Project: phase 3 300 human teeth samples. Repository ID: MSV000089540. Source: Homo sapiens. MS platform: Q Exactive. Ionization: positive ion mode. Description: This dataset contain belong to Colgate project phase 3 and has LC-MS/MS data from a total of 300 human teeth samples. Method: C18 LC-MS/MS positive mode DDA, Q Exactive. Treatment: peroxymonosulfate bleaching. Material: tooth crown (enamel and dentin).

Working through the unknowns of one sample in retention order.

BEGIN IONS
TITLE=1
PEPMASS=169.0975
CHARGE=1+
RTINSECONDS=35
55.0549 5 C4H7+
69.0703 5 C5H9+
70.0655 24 C4H8N+ loss of C4H5NO2
72.0811 7 C4H10N+ loss of C4H3NO2
83.0858 7 C6H11+ loss of C2H2N2O2
86.0966 7 C5H12N+ loss of C3HNO2
88.9530 4
89.9401 7
93.0701 7 C7H9+ loss of CH4N2O2
98.0602 23 C5H8NO+ loss of C3H5NO
100.1122 100
107.0857 7
110.0603 5 C6H8NO+ loss of C2H5NO
111.0443 7 C6H7O2+ loss of C2H6N2
111.0807 19 C7H11O+ loss of CH2N2O
112.0758 9 C6H10NO+ loss of C2H3NO
115.0869 96 C5H11N2O+ loss of C3H2O
125.0601 5 C7H9O2+ loss of CH4N2
125.0964 17
126.0554 10 C6H8NO2+ loss of C2H5N
126.0917 13 C7H12NO+ loss of HNCO
127.1232 4
128.0710 10 C6H10NO2+ loss of C2H3N
128.1436 4
129.1024 4
130.9668 20
140.0709 5 C7H10NO2+ loss of CH3N
143.1180 7
148.9770 17
153.0915 5
153.1026 12
154.0862 18
155.1180 4
END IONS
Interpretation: Ion formula C8H13N2O2+; adduct and structure open.

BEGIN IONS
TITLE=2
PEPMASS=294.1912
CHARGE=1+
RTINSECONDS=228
56.0251 15
97.0654 31 C6H9O+
99.0439 29 C5H7O2+
100.0757 86 C5H10NO+
101.0599 39 C5H9O2+
115.0757 21 C6H11O2+
123.0808 63
128.1072 100 C7H14NO+
151.0751 35 C9H11O2+
157.0513 21
171.1383 24 C10H19O2+
234.1125 40
END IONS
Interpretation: Tentative composition C13H28NO6+. This ion alone may not settle the call.

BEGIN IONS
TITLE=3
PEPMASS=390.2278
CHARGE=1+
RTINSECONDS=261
97.0651 5 C6H9O+
123.0807 4
149.0236 12 C8H5O3+
233.0811 100 C13H13O4+
234.0846 8
275.1281 54 C16H19O4+
276.1313 5
END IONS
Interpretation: Tentative composition C22H32NO5+.

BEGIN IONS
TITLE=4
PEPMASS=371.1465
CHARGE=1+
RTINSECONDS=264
95.0855 10 C7H11+
99.0437 7 C5H7O2+
120.8494 7
123.0808 19
162.9232 6
165.8213 7
193.0864 32 C11H13O3+
204.1022 14
236.8727 7
311.1247 17
313.7617 7
329.1387 7 C19H21O5+ loss of H3NaO
336.3688 7
371.1465 100 precursor
END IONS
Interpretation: Tentative composition C19H24NaO6+.

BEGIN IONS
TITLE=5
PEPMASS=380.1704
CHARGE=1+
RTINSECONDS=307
71.0494 10 C4H7O+
83.0494 9 C5H7O+
95.0494 9 C6H7O+
97.0652 14 C6H9O+
99.0444 9 C5H7O2+
101.0598 10 C5H9O2+
109.0650 10 C7H9O+
123.0808 12
165.0905 9 C10H13O2+
181.0863 10 C10H13O3+
187.0758 19 C12H11O2+
189.0910 17 C12H13O2+
191.0706 21 C11H11O3+
193.0865 27 C11H13O3+
195.0666 9 C10H11O4+
199.0761 11 C13H11O2+
205.0862 35 C12H13O3+
209.0811 33 C11H13O4+
213.0581 14
215.0706 22 C13H11O3+
215.1072 9 C14H15O2+
216.0770 11
217.0868 33 C13H13O3+
221.0811 41 C12H13O4+
229.1226 78 C15H17O2+
233.0814 83 C13H13O4+
234.0843 10
245.1175 15 C15H17O3+
247.1320 12
257.1177 100 C16H17O3+
258.1202 10
259.1339 13 C16H19O3+
273.1132 10 C16H17O4+
275.1288 57 C16H19O4+
303.1243 9 C17H19O5+ loss of C2H7NO2
363.1619 18
END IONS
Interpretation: Likely formula C19H22O7 ([M+NH4]+, ion C19H26NO7+).

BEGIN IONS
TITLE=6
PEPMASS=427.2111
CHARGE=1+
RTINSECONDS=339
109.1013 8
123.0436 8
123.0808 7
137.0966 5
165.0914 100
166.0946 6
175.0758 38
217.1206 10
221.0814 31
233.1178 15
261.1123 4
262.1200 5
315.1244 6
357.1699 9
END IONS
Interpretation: Fragments with one fitting formula: 137.0966 C9H13O+, 109.1013 C8H13+.

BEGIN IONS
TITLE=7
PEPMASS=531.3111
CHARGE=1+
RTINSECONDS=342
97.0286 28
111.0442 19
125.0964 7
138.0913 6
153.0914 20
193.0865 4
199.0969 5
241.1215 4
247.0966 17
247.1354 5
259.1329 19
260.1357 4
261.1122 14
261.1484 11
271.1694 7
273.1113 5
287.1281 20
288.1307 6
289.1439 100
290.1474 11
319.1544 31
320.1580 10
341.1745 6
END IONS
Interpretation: Fragments with one fitting formula: 138.0913 C8H12NO+, 125.0964 C8H13O+, 111.0442 C6H7O2+, 97.0286 C5H5O2+. Formula candidates: C26H47N2O7S+ (score 0.40, explains 93%).

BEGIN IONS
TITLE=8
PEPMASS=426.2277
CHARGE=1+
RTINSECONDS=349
55.0548 6 C4H7+
83.0493 22 C5H7O+
84.0449 4 C4H6NO+
97.0284 11 C5H5O2+
97.0651 8 C6H9O+
99.0441 7 C5H7O2+
107.9668 4
123.0806 6
146.9481 5
165.0550 100 C9H9O3+
165.0913 10 C10H13O2+
165.1137 5
166.0862 11 C9H12NO2+
180.1027 9 C10H14NO2+
183.0658 12 C9H11O4+
184.0972 18 C9H14NO3+
192.1017 6 C11H14NO2+
206.0815 23 C11H12NO3+
224.0903 7
234.1490 9 C14H20NO2+
243.0652 7 C14H11O4+
245.0810 31 C14H13O4+
262.1444 29 C15H20NO3+
285.1137 8 C17H17O4+
286.1199 10 C17H18O4+•
287.1272 23 C17H19O4+
301.0320 5
327.1599 5 C20H23O4+ loss of C5H9NO
338.1473 5
383.1476 16
422.8150 4
426.2278 29 precursor
END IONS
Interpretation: Tentative composition C25H32NO5+.

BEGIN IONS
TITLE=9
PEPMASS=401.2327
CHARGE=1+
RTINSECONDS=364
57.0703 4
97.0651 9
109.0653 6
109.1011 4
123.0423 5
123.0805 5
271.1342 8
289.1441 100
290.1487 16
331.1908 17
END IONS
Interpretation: Formula candidates: C24H33O5+ (score 0.84, explains 64%). If C24H33O5+: fragment formulas: 331.1908 C20H27O4+, 289.1441 C17H21O4+, 271.1342 C17H19O3+, 109.1011 C8H13+, 109.0653 C7H9O+, 97.0651 C6H9O+, 57.0703 C4H9+.

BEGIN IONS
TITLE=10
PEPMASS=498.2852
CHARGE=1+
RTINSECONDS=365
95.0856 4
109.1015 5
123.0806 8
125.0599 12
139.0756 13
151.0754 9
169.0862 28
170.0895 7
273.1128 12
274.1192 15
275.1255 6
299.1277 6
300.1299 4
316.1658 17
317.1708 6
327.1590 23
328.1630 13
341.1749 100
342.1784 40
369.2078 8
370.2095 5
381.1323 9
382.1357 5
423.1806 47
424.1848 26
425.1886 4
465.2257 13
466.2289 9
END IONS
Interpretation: Fragments with one fitting formula: 125.0599 C7H9O2+.

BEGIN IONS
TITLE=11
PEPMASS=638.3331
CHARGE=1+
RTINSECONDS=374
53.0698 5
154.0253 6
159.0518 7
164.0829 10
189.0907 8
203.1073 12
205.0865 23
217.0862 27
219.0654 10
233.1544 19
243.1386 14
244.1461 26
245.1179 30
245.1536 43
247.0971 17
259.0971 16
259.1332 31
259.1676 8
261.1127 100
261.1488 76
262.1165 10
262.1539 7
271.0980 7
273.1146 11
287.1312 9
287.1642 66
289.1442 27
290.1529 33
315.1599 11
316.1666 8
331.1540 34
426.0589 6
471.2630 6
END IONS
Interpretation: Formula candidates: C36H48NO9+ (score 0.44, explains 100%).

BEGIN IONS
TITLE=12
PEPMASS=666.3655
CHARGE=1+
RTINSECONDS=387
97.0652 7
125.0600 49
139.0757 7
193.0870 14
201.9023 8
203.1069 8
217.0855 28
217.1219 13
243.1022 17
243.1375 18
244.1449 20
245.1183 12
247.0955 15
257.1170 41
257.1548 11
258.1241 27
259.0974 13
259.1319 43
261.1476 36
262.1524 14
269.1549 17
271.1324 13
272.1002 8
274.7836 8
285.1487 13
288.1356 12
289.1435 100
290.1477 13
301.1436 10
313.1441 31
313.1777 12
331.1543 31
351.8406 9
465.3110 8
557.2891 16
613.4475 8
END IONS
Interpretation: Fragments with one fitting formula: 125.0600 C7H9O2+, 97.0652 C6H9O+.

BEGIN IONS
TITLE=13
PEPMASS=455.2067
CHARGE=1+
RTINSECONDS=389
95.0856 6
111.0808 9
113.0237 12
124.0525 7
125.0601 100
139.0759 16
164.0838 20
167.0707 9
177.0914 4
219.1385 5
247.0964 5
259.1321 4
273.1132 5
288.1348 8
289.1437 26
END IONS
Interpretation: Fragments with one fitting formula: 139.0759 C8H11O2+, 125.0601 C7H9O2+, 113.0237 C5H5O3+, 111.0808 C7H11O+, 95.0856 C7H11+.

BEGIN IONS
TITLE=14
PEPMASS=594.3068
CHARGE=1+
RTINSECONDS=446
67.0549 4 C5H7+
69.0340 5 C4H5O+
79.0545 4 C6H7+
93.0698 4 C7H9+
95.0857 10 C7H11+
97.0650 21 C6H9O+
99.0437 4 C5H7O2+
109.0652 4 C7H9O+
121.1009 6 C9H13+
123.0809 18
125.0601 12 C7H9O2+
126.0683 11
137.0969 6 C9H13O+
163.0756 7 C10H11O2+
165.0912 54 C10H13O2+
166.0992 10 C10H14O2+•
189.0916 13 C12H13O2+
191.0708 16 C11H11O3+
201.0905 7 C13H13O2+
209.0807 22 C11H13O4+
213.1278 9 C15H17O+
217.0866 24 C13H13O3+
217.1217 5
231.1379 17 C15H19O2+
241.1222 45 C16H17O2+
243.1388 7 C16H19O2+
245.0821 11 C14H13O4+
245.1175 12 C15H17O3+
259.1333 100 C16H19O3+
260.1379 10
269.1185 6 C17H17O3+
287.1282 83 C17H19O4+
288.1339 11
379.4175 5
449.7246 5
587.6299 4
END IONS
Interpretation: Tentative composition C34H44NO8+.
